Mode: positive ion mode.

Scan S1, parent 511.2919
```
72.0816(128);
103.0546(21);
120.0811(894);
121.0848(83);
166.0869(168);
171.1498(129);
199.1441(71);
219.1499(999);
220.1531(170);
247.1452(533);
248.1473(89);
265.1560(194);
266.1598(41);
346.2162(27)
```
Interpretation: Likely Bilaid A, CC(C)C(NC(=O)C(N)Cc1ccccc1)C(=O)NC(C(=O)NC(Cc1ccccc1)C(=O)O)C(C)C or a close isomer (C28H38N4O5, [M+H]+). (p = 0.71). Retention time: 3.7 min.
Peak formulas, by exact mass: 72.0816 C4H10N+ | 120.0811 C8H10N+ | 166.0869 C9H12NO2+ | 171.1498 C9H19N2O+ | 199.1441 C10H19N2O2+ | 219.1499 C13H19N2O+ | 247.1452 C14H19N2O2+ | 265.1560 C14H21N2O3+
Structure candidates for C28H38N4O5 [M+H]+, most likely first: Bilaid A, CC(C)C(NC(=O)C(N)Cc1ccccc1)C(=O)NC(C(=O)NC(Cc1ccccc1)C(=O)O)C(C)C 0.71 | other 0.29

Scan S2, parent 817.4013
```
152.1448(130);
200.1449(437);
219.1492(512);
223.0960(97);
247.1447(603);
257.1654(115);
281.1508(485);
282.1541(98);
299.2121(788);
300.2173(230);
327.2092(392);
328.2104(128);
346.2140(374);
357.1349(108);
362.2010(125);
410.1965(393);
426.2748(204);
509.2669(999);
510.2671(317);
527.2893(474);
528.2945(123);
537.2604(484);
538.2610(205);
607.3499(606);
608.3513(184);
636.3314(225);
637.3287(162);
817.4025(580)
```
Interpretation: Small ions: 152.1448 C10H18N+. Retention time: 3.8 min.

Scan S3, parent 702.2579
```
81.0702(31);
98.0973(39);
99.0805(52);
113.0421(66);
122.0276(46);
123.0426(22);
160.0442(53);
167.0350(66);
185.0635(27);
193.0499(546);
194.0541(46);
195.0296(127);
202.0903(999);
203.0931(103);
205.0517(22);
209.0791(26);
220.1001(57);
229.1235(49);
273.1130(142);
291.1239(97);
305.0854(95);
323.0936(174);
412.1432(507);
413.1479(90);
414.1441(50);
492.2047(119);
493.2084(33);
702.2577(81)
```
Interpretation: No annotation. Retention time: 3.7 min.

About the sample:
Organism: Eucasphaeria capensis
Acquired on: impact HD
Preparation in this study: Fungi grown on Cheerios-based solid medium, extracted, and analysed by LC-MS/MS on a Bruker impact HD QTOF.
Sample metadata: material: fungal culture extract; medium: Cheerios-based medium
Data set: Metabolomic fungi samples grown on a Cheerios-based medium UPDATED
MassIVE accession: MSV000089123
